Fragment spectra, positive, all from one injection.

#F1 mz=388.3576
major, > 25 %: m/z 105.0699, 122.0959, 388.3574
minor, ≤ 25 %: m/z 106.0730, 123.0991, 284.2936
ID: Tentatively N-(2-phenylethyl)octadecanamide, CCCCCCCCCCCCCCCCCC(=O)NCCc1ccccc1 or a related isomer (C26H45NO, [M+H]+). This structure is predicted, not taken from a compound database. Observed at 9.9 min.
Peak assignments: 388.3574: C26H46NO+ (precursor); 284.2936: C18H38NO+; 122.0959: C8H12N+; 105.0699: C8H9+
Chance of each structure for C26H45NO [M+H]+: N-(2-phenylethyl)octadecanamide, CCCCCCCCCCCCCCCCCC(=O)NCCc1ccccc1 (in silico): 0.67; other: 0.33

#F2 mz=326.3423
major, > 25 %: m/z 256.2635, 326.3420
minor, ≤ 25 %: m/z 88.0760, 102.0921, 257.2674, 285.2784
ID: C21H44NO+; most likely C21H43NO as [M+H]+. No structure assigned. Observed at 9.5 min.
Peak assignments: 326.3420: C21H44NO+ (precursor); 256.2635: C16H34NO+ loss of C5H10; 102.0921: C5H12NO+
Chance of each structure for C21H43NO [M+H]+: amylamine-C16:0, CCCCCCCCCCCCCCCC(=O)NCCCCC: 0.16; N-(3-methylbutyl)hexadecanamide, CCCCCCCCCCCCCCCC(=O)NCCC(C)C: 0.10; CCCCCCCCCCCCCCCC(=O)NCC(C)CC (in silico): 0.06; other: 0.68

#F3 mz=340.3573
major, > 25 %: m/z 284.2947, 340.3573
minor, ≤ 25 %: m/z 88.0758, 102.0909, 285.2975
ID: Tentatively N-butyloctadecanamide, CCCCCCCCCCCCCCCCCC(=O)NCCCC or a related isomer (C22H45NO, [M+H]+). Observed at 9.9 min.
Peak assignments: 340.3573: C22H46NO+ (precursor); 284.2947: C18H38NO+ loss of C4H8
Chance of each structure for C22H45NO [M+H]+: N-butyloctadecanamide, CCCCCCCCCCCCCCCCCC(=O)NCCCC: 0.13; other: 0.87

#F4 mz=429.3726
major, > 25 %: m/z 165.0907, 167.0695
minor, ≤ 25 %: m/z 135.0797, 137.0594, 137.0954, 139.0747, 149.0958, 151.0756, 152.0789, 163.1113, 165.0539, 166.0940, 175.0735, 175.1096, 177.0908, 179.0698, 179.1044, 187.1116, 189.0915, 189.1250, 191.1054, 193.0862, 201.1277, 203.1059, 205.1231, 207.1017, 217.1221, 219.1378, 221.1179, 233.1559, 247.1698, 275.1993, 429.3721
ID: Best ion formula, uncertain: C29H49O2+. Observed at 10.7 min.
Peak assignments: 429.3721: C29H49O2+ (precursor); 219.1378: C14H19O2+; 203.1059: C13H15O2+; 201.1277: C14H17O+; 189.0915: C12H13O2+; 177.0908: C11H13O2+; 165.0907: C10H13O2+; 163.1113: C11H15O+; 151.0756: C9H11O2+; 149.0958: C10H13O+; 139.0747: C8H11O2+; 137.0954: C9H13O+; 137.0594: C8H9O2+
Chance of each structure: Cc1c(C)c2c(c(C)c1O)C=CC(C)(CCCC(C)CCCC(C)CCCC(C)C)O2 as [M+H]+: 0.30; Tocopherylquinone, CC1=C(C)C(=O)C(CCC(C)(O)CCCC(C)CCCC(C)CCCC(C)C)=C(C)C1=O as [M+H-H2O]+: 0.07; other: 0.63

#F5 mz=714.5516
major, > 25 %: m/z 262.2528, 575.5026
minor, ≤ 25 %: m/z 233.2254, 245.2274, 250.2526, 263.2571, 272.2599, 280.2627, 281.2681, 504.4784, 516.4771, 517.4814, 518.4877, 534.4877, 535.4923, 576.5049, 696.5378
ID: Tentatively the lipid HexCer 34:2;O3 (C40H75NO9, [M+H]+). Observed at 10.0 min.
Peak assignments: 696.5378: C40H74NO8+ loss of H2O; 575.5026: C37H67O4+; 534.4877: C34H64NO3+; 516.4771: C34H62NO2+; 504.4784: C33H62NO2+; 280.2627: C18H34NO+; 262.2528: C18H32N+; 250.2526: C17H32N+; 233.2254: C17H29+

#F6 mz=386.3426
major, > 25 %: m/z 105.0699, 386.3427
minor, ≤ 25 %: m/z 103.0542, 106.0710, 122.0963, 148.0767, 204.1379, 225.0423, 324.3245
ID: Tentatively the lipid FA 18:1 amide of phenethylamine (C26H43NO, [M+H]+). Observed at 9.5 min.
Peak assignments: 386.3427: C26H44NO+ (precursor); 122.0963: C8H12N+; 105.0699: C8H9+

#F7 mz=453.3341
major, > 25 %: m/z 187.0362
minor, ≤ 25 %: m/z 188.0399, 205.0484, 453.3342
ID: Best ion formula, uncertain: C28H46NaO3+. Observed at 10.6 min.
Peak assignments: 453.3342: C28H46NaO3+ (precursor); 187.0362: C9H8NaO3+
Chance of each structure for C28H46O3 [M+Na]+: Cc1c(O)cc2c(c1C=O)OC(C)(CCCC(C)CCCC(C)CCCC(C)C)CC2: 0.11; Cc1cc(O)c(C=O)c2c1OC(C)(CCCC(C)CCCC(C)CCCC(C)C)CC2: 0.10; CC(=O)c1c(O)ccc2c1OC(C)(CCCC(C)CCCC(C)CCCC(C)C)CC2: 0.06; CC(=O)c1cc2c(cc1O)OC(C)(CCCC(C)CCCC(C)CCCC(C)C)CC2: 0.04; other: 0.69

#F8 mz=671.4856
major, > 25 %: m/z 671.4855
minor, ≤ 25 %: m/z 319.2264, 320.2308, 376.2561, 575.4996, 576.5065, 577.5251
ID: Best ion formula, uncertain: C39H68NaO7+. Observed at 10.1 min.

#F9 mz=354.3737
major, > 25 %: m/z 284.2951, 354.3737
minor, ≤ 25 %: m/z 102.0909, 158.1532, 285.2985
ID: C23H48NO+; most likely C23H47NO as [M+H]+. No structure assigned. Observed at 10.0 min.
Peak assignments: 354.3737: C23H48NO+ (precursor); 284.2951: C18H38NO+ loss of C5H10
Chance of each structure for C23H47NO [M+H]+: amylamine-C18:0, CCCCCCCCCCCCCCCCCC(=O)NCCCCC: 0.30; N-(3-methylbutyl)octadecanamide, CCCCCCCCCCCCCCCCCC(=O)NCCC(C)C: 0.14; CCCCCNC(=O)CCCCCCCCCCCCCCC(C)C (in silico): 0.05; CCCCCCCCCCCCCCCCCC(=O)NCC(C)CC (in silico): 0.04; other: 0.47

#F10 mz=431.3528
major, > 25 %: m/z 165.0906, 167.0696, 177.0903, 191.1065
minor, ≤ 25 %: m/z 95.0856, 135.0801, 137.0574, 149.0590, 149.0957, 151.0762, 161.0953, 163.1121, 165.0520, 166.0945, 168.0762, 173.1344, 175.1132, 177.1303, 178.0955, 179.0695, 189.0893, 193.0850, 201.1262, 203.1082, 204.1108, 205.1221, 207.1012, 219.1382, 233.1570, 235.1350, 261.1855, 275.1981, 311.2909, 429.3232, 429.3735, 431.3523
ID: Best ion formula, uncertain: C28H47O3+. A better scan would help confirm this. Observed at 10.7 min.
Peak assignments: 431.3523: C28H47O3+ (precursor); 261.1855: C17H25O2+; 219.1382: C14H19O2+; 207.1012: C12H15O3+; 205.1221: C13H17O2+; 201.1262: C14H17O+; 193.0850: C11H13O3+; 191.1065: C12H15O2+; 179.0695: C10H11O3+; 177.0903: C11H13O2+; 167.0696: C9H11O3+; 165.0906: C10H13O2+; 163.1121: C11H15O+; 161.0953: C11H13O+; 149.0957: C10H13O+; 149.0590: C9H9O2+; 135.0801: C9H11O+; 95.0856: C7H11+
Chance of each structure for C28H46O3 [M+H]+: CC1=C(C)C2=C(CCC(C)(CCCC(C)CCCC(C)CCCC(C)C)O2)C(=O)C1=O: 0.07; CC(=CCC1=C(O)C(C)=C(C)C(=O)C1=O)CCCC(C)CCCC(C)CCCC(C)C: 0.04; Cc1c(O)cc2c(c1C)OC(C)(CCCC(C)CCCC(C)CCCC(C)C)CC2=O: 0.03; other: 0.86

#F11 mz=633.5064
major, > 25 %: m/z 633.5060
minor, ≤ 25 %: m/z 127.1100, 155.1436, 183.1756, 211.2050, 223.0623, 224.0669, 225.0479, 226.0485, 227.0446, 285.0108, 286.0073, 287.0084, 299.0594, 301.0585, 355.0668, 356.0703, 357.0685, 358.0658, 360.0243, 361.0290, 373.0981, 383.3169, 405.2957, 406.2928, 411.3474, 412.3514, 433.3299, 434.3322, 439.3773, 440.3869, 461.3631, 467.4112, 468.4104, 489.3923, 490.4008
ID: Best ion formula, uncertain: C37H70NaO6+. Observed at 9.5 min.

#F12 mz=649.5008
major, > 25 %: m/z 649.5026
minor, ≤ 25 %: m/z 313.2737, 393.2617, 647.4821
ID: Composition C37H70NaO7+; not identified further. A better scan would help confirm this. Observed at 10.3 min.

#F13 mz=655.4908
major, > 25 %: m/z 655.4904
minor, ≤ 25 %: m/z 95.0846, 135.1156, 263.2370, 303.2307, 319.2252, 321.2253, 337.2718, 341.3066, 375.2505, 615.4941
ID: C39H68NaO6+; most likely C39H68O6 as [M+Na]+. No structure assigned. Observed at 10.8 min.
Peak assignments: 655.4904: C39H68NaO6+ (precursor); 375.2505: C21H36NaO4+; 303.2307: C20H31O2+; 263.2370: C18H31O+; 95.0846: C7H11+

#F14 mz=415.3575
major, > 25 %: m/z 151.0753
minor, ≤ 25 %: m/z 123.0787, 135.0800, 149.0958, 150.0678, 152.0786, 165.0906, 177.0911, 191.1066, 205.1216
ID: Best ion formula, uncertain: C28H47O2+. Class: Prenol lipids. Observed at 10.3 min.
Peak assignments: 205.1216: C13H17O2+; 191.1066: C12H15O2+; 177.0911: C11H13O2+; 151.0753: C9H11O2+; 149.0958: C10H13O+; 135.0800: C9H11O+
Chance of each structure for C28H46O2 [M+H]+: CC(C)=CCCC(C)CCCC(C)CCCC1(C)CCc2cc(O)c(C)c(C)c2O1: 0.28; CC(C)=CCCC(C)CCCC(C)CCCC1(C)CCc2c(C)c(O)cc(C)c2O1: 0.13; other: 0.59

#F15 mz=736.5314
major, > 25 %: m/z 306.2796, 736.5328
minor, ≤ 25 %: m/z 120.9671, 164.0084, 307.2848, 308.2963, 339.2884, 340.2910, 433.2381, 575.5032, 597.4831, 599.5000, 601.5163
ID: Tentatively the lipid HexCer 34:2;O3 (C40H75NO9, [M+Na]+). Another ion of the same compound would help confirm this. Observed at 10.0 min.
Peak assignments: 736.5328: C40H75NNaO9+ (precursor); 597.4831: C37H66NaO4+; 575.5032: C37H67O4+; 339.2884: C21H39O3+; 306.2796: C20H36NO+; 164.0084: C6H5NaO4+•

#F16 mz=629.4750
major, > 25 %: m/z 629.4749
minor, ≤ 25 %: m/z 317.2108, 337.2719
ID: Best ion formula, uncertain: C37H66NaO6+. A better scan would help confirm this. Observed at 10.8 min.
Peak assignments: 629.4749: C37H66NaO6+ (precursor); 317.2108: C20H29O3+

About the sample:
Source given for the study: food metagenome
Acquired on: maXis
Study design: Food and beverage samples from Italy, including plants, insects, dairy and processed foods, were profiled by untargeted LC-MS/MS after ethanol-water extraction. The design is a survey of many food types, with no treatment groups.
Sample metadata: method: C18 reverse phase, positive ESI, maXis Impact HD; material: dark chocolate 72%; extract: ethanol-water (19:1); food source: plant
Study: GFOP - Food - Italy - Italy plate2
MassIVE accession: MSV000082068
